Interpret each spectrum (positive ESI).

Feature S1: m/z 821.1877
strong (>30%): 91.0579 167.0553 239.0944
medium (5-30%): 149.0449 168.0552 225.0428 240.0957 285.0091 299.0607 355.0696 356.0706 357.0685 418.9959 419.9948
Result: Low-mass fragments fit 149.0449 C5H9O5+. It comes off at 12.9 min.

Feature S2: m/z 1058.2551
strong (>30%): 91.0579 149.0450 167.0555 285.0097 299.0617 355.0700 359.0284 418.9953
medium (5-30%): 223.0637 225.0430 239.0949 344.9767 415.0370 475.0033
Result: Likely siloxane background ion. It comes off at 12.7 min.

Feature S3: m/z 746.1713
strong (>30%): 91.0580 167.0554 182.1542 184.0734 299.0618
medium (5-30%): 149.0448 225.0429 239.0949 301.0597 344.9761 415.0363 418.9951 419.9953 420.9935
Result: Low-mass fragments fit 149.0448 C5H9O5+. It comes off at 13.0 min.

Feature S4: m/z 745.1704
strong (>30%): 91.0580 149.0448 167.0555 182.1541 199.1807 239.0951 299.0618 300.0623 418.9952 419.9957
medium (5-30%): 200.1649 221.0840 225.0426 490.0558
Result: Low-mass fragments fit 149.0448 C5H9O5+. It comes off at 13.0 min.

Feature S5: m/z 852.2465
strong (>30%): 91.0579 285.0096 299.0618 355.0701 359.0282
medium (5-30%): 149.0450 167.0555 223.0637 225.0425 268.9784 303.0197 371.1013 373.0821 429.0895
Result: Likely siloxane background ion. It comes off at 13.0 min.

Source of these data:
Source given for the study: environmental samples
Acquired on: Q Exactive
Preparation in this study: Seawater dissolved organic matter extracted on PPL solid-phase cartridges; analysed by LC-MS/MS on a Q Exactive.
Setting: coastal survey (SMART)
Extract: PPL solid phase extraction
Material: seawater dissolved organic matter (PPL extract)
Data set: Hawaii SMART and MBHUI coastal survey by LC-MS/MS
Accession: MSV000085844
